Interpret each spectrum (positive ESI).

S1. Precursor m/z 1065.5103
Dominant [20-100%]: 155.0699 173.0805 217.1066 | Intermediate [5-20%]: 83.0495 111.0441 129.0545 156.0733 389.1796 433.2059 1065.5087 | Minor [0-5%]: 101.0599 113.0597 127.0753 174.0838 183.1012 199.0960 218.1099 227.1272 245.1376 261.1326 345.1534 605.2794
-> Best ion formula, uncertain: C50H81O24+. tR 6.2 min.
Peaks:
  83.0495: C5H7O+
  111.0441: C6H7O2+
  127.0753: C7H11O2+
  129.0545: C6H9O3+
  173.0805: C8H13O4+
  217.1066: C10H17O5+
  227.1272: C12H19O4+
  1065.5087: precursor

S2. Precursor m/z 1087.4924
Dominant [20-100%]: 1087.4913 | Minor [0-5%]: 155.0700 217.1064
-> Best ion formula, uncertain: C50H80NaO24+. Another ion of the same compound would help confirm this. tR 6.2 min.

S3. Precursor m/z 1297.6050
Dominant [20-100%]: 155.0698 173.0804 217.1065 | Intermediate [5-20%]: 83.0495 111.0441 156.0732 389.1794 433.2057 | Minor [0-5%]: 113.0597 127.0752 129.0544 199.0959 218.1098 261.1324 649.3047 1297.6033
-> Best ion formula, uncertain: C60H97O30+. tR 6.2 min.
Peaks:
  83.0495: C5H7O+
  111.0441: C6H7O2+
  127.0752: C7H11O2+
  129.0544: C6H9O3+
  173.0804: C8H13O4+
  217.1065: C10H17O5+
  1297.6033: precursor

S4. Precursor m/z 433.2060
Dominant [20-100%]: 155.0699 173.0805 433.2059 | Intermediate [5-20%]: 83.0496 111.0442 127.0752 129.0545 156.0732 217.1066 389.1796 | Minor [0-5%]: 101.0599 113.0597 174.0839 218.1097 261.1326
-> [M+H]+ of C20H32O10; best candidate, uncertain: 1,4,7,14,17,20-hexaoxacyclohexacosane-8,13,21,26-tetrone, O=C1CCCCC(=O)OCCOCCOC(=O)CCCCC(=O)OCCOCCO1. tR 6.2 min.
Peaks:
  83.0496: C5H7O+
  111.0442: C6H7O2+
  127.0752: C7H11O2+
  129.0545: C6H9O3+
  173.0805: C8H13O4+
  217.1066: C10H17O5+
  389.1796: C18H29O9+ (loss of C2H4O)
  433.2059: precursor
Candidates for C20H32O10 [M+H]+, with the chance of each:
  1,4,7,14,17,20-hexaoxacyclohexacosane-8,13,21,26-tetrone, O=C1CCCCC(=O)OCCOCCOC(=O)CCCCC(=O)OCCOCCO1 67%
  something else 33%

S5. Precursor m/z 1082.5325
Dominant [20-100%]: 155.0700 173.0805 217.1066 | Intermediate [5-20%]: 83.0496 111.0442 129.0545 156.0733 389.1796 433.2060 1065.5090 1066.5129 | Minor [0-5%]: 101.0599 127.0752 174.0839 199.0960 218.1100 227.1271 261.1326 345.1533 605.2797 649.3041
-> Best ion formula, uncertain: C50H84NO24+. Another ion of the same compound would help confirm this. tR 6.2 min.
Peaks:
  83.0496: C5H7O+
  101.0599: C5H9O2+
  111.0442: C6H7O2+
  127.0752: C7H11O2+
  129.0545: C6H9O3+
  173.0805: C8H13O4+
  217.1066: C10H17O5+
  1065.5090: C50H81O24+ (loss of NH3)
  1066.5129: C49H80NO24+ (loss of CH4)

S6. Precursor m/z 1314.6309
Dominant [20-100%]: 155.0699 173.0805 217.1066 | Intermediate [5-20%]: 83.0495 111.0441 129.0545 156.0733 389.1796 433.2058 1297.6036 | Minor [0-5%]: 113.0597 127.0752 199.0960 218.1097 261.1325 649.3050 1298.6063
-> Likely formula C30H48O15 ([2M+NH4]+, ion C60H100NO30+). Class: Carboxylic acids and derivatives. Another ion of the same compound would help confirm this. tR 6.3 min.
Peaks:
  83.0495: C5H7O+
  111.0441: C6H7O2+
  127.0752: C7H11O2+
  129.0545: C6H9O3+
  173.0805: C8H13O4+
  217.1066: C10H17O5+
  1297.6036: C60H97O30+ (loss of NH3)
  1298.6063: C59H96NO30+ (loss of CH4)

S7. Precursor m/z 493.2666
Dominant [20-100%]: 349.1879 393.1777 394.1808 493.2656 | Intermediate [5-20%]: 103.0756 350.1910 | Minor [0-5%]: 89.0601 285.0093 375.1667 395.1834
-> Likely formula C27H38N2O5 ([M+Na]+, ion C27H38N2NaO5+). Another ion of the same compound would help confirm this. tR 6.4 min.
Peaks:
  103.0756: C5H11O2+
  393.1777: C21H26N2NaO4+
  493.2656: precursor

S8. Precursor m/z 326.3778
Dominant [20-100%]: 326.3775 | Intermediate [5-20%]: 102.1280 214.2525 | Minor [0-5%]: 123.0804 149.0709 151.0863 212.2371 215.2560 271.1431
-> Best ion formula, uncertain: C22H48N+. tR 6.4 min.
Peaks:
  102.1280: C6H16N+
  212.2371: C14H30N+
  214.2525: C14H32N+
  326.3775: precursor

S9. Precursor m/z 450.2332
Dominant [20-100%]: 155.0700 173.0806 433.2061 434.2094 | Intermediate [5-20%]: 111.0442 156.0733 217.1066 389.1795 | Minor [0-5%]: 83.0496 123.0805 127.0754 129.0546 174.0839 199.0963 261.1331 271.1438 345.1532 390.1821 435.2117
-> [M+NH4]+ of C20H32O10, probably 1,4,7,14,17,20-hexaoxacyclohexacosane-8,13,21,26-tetrone, O=C1CCCCC(=O)OCCOCCOC(=O)CCCCC(=O)OCCOCCO1. Class: Carboxylic acids and derivatives. tR 6.4 min.
Peaks:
  83.0496: C5H7O+
  111.0442: C6H7O2+
  129.0546: C6H9O3+
  173.0806: C8H13O4+
  217.1066: C10H17O5+
  389.1795: C18H29O9+ (loss of C2H7NO)
  433.2061: C20H33O10+ (loss of NH3)
Candidates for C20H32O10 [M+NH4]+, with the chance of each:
  1,4,7,14,17,20-hexaoxacyclohexacosane-8,13,21,26-tetrone, O=C1CCCCC(=O)OCCOCCOC(=O)CCCCC(=O)OCCOCCO1 74%
  something else 26%

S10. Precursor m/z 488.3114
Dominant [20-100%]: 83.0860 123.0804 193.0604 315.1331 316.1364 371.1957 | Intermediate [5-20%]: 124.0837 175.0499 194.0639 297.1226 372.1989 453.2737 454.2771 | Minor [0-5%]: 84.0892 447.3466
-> Likely formula C27H38N2O5 ([M+NH4]+, ion C27H42N3O5+). tR 6.4 min.
Peaks:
  83.0860: C6H11+
  123.0804: C8H11O+
  175.0499: C9H7N2O2+
  193.0604: C9H9N2O3+
  315.1331: C17H19N2O4+
  371.1957: C21H27N2O4+
  453.2737: C27H37N2O4+ (loss of H2O + NH3)

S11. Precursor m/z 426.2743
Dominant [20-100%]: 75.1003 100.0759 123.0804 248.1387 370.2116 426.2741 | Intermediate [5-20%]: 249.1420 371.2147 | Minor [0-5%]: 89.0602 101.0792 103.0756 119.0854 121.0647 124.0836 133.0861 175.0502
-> Best ion formula, uncertain: C25H36N3O3+. tR 6.4 min.
Peaks:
  100.0759: C5H10NO+
  103.0756: C5H11O2+
  121.0647: C8H9O+
  123.0804: C8H11O+
  248.1387: C13H18N3O2+
  370.2116: C21H28N3O3+ (loss of C4H8)
  426.2741: precursor

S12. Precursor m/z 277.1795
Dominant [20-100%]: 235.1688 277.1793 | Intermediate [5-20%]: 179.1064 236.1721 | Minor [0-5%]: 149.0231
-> Likely formula C17H24O3 ([M+H]+, ion C17H25O3+). tR 6.4 min.
Peaks:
  179.1064: C11H15O2+ (loss of C6H10O)
  235.1688: C15H23O2+ (loss of C2H2O)
  277.1793: precursor
Candidates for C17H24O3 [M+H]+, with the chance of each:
  (3,6-ditert-butyl-2-formylphenyl) acetate, CC(=O)Oc1c(C(C)(C)C)ccc(C(C)(C)C)c1C=O 9%
  (2,6-ditert-butyl-4-formylphenyl) acetate, CC(=O)Oc1c(C(C)(C)C)cc(C=O)cc1C(C)(C)C 4%
  CC(=O)OC=C1C=C(C(C)(C)C)C(=O)C(C(C)(C)C)=C1 3%
  something else 84%

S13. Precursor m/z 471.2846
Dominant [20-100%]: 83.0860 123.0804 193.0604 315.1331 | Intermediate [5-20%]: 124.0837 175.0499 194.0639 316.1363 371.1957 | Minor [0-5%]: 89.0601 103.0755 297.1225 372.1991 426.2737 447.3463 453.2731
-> Best ion formula, uncertain: C27H39N2O5+. tR 6.4 min.
Peaks:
  83.0860: C6H11+
  103.0755: C5H11O2+
  123.0804: C8H11O+
  175.0499: C9H7N2O2+
  193.0604: C9H9N2O3+
  297.1225: C17H17N2O3+
  315.1331: C17H19N2O4+
  371.1957: C21H27N2O4+

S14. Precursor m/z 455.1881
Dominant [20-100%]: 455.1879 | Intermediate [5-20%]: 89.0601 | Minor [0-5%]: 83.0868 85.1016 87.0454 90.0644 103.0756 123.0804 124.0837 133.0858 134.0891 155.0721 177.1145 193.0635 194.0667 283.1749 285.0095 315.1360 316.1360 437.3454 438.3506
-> [M+Na]+ of C20H32O10; best candidate, uncertain: 1,4,7,14,17,20-hexaoxacyclohexacosane-8,13,21,26-tetrone, O=C1CCCCC(=O)OCCOCCOC(=O)CCCCC(=O)OCCOCCO1. Class: Carboxylic acids and derivatives. Another ion of the same compound would help confirm this. tR 6.5 min.
Peaks:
  83.0868: C6H11+
  85.1016: C6H13+
  87.0454: C4H7O2+
  89.0601: C4H9O2+
  103.0756: C5H11O2+
  123.0804: C8H11O+
  177.1145: C8H17O4+
  283.1749: C12H27O7+
  455.1879: precursor

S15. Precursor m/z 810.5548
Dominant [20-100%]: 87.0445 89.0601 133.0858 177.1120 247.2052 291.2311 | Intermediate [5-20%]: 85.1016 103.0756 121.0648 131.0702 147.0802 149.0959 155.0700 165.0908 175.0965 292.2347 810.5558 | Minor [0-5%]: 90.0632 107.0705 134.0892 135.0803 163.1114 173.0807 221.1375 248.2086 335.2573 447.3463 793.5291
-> [M+NH4]+ of C41H76O14; a weak lead is CCCCCCCCCc1ccc(OCCOCCOCCOCCOCCOCCOCCOCCOCCOCCOCCOCCOCCO)cc1 or something close to it. Class: Phenol ethers. tR 6.5 min.
Peaks:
  85.1016: C6H13+
  87.0445: C4H7O2+
  89.0601: C4H9O2+
  103.0756: C5H11O2+
  121.0648: C8H9O+
  131.0702: C6H11O3+
  147.0802: C10H11O+
  149.0959: C10H13O+
  165.0908: C10H13O2+
  175.0965: C8H15O4+
  177.1120: C8H17O4+
  247.2052: C17H27O+
  291.2311: C19H31O2+
  335.2573: C21H35O3+
  810.5558: precursor
Candidates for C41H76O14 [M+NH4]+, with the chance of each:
  CCCCCCCCCc1ccc(OCCOCCOCCOCCOCCOCCOCCOCCOCCOCCOCCOCCOCCO)cc1 23%
  CCCCCCC(C)(C)c1ccc(OCCOCCOCCOCCOCCOCCOCCOCCOCCOCCOCCOCCOCCO)cc1 5%
  CCC(C)CCC(CC)c1ccc(OCCOCCOCCOCCOCCOCCOCCOCCOCCOCCOCCOCCOCCO)cc1 5%
  CCCCCC(C)(CC)c1ccc(OCCOCCOCCOCCOCCOCCOCCOCCOCCOCCOCCOCCOCCO)cc1 3%
  something else 64%

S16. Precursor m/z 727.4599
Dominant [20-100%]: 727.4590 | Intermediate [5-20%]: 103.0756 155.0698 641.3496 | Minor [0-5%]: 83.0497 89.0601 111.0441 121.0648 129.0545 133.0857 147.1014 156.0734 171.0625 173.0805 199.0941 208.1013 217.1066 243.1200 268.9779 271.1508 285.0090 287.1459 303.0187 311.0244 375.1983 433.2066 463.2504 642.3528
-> Likely formula C37H68O12 ([M+Na]+, ion C37H68NaO12+). tR 6.6 min.
Peaks:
  83.0497: C5H7O+
  89.0601: C4H9O2+
  103.0756: C5H11O2+
  111.0441: C6H7O2+
  121.0648: C8H9O+
  129.0545: C6H9O3+
  147.1014: C7H15O3+
  171.0625: C6H12NaO4+
  199.0941: C8H16NaO4+
  641.3496: C31H54NaO12+ (loss of C6H14)
  727.4590: precursor

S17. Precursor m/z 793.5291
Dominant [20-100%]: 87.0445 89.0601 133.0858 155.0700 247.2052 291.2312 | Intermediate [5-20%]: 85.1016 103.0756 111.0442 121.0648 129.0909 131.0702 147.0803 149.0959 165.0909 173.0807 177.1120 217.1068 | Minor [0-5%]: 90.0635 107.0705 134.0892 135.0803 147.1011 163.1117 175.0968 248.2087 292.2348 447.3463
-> [M+H]+ of C41H76O14; a weak lead is CCCCCCCCCc1ccc(OCCOCCOCCOCCOCCOCCOCCOCCOCCOCCOCCOCCOCCO)cc1 or something close to it. Class: Phenol ethers. tR 6.6 min.
Peaks:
  85.1016: C6H13+
  87.0445: C4H7O2+
  89.0601: C4H9O2+
  103.0756: C5H11O2+
  107.0705: C4H11O3+
  111.0442: C6H7O2+
  121.0648: C8H9O+
  129.0909: C7H13O2+
  131.0702: C6H11O3+
  147.0803: C10H11O+
  149.0959: C10H13O+
  165.0909: C10H13O2+
  173.0807: C8H13O4+
  175.0968: C8H15O4+
  177.1120: C8H17O4+
  217.1068: C10H17O5+
  247.2052: C17H27O+
  291.2312: C19H31O2+
Candidates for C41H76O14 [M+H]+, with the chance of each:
  CCCCCCCCCc1ccc(OCCOCCOCCOCCOCCOCCOCCOCCOCCOCCOCCOCCOCCO)cc1 31%
  CCC(C)CCC(CC)c1ccc(OCCOCCOCCOCCOCCOCCOCCOCCOCCOCCOCCOCCOCCO)cc1 5%
  CCCCCCC(C)(C)c1ccc(OCCOCCOCCOCCOCCOCCOCCOCCOCCOCCOCCOCCOCCO)cc1 3%
  something else 61%

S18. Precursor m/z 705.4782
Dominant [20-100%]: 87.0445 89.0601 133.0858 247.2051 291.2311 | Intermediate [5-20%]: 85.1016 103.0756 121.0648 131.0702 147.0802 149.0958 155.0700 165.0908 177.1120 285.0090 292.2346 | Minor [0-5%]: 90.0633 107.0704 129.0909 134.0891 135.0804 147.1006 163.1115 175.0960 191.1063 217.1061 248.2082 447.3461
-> [M+H]+ of C37H68O12; a weak lead is CCCCCCCCCc1ccc(OCCOCCOCCOCCOCCOCCOCCOCCOCCOCCOCCO)cc1 or something close to it. tR 6.6 min.
Peaks:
  85.1016: C6H13+
  87.0445: C4H7O2+
  89.0601: C4H9O2+
  103.0756: C5H11O2+
  107.0704: C4H11O3+
  121.0648: C8H9O+
  129.0909: C7H13O2+
  131.0702: C6H11O3+
  147.0802: C10H11O+
  149.0958: C10H13O+
  165.0908: C10H13O2+
  175.0960: C8H15O4+
  177.1120: C8H17O4+
  247.2051: C17H27O+
  285.0090: C7H9O12+
  291.2311: C19H31O2+
Candidates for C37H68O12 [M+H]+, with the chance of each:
  CCCCCCCCCc1ccc(OCCOCCOCCOCCOCCOCCOCCOCCOCCOCCOCCO)cc1 38%
  CCCCCCC(C)(C)c1ccc(OCCOCCOCCOCCOCCOCCOCCOCCOCCOCCOCCO)cc1 4%
  CCC(C)CCC(CC)c1ccc(OCCOCCOCCOCCOCCOCCOCCOCCOCCOCCOCCO)cc1 3%
  something else 55%

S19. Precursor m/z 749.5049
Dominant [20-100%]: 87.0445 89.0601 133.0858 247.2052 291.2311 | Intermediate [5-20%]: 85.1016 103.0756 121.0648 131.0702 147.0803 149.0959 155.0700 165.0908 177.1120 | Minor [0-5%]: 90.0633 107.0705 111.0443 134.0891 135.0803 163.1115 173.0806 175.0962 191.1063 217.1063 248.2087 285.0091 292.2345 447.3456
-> [M+H]+ of C39H72O13; a weak lead is CCCCCCCCCc1ccc(OCCOCCOCCOCCOCCOCCOCCOCCOCCOCCOCCOCCO)cc1 or something close to it. tR 6.6 min.
Peaks:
  85.1016: C6H13+
  87.0445: C4H7O2+
  89.0601: C4H9O2+
  103.0756: C5H11O2+
  107.0705: C4H11O3+
  121.0648: C8H9O+
  131.0702: C6H11O3+
  147.0803: C10H11O+
  149.0959: C10H13O+
  165.0908: C10H13O2+
  175.0962: C8H15O4+
  177.1120: C8H17O4+
  247.2052: C17H27O+
  291.2311: C19H31O2+
Candidates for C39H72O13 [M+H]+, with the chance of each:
  CCCCCCCCCc1ccc(OCCOCCOCCOCCOCCOCCOCCOCCOCCOCCOCCOCCO)cc1 38%
  something else 62%

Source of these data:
Sample origin: Homo sapiens
Mass spectrometer: Q Exactive
Study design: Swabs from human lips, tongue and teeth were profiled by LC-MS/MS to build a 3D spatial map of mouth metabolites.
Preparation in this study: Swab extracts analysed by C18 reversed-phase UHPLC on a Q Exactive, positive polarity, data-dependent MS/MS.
Method: C18 RP-UHPLC, Q Exactive, positive mode
Material: mouth swab
Dataset: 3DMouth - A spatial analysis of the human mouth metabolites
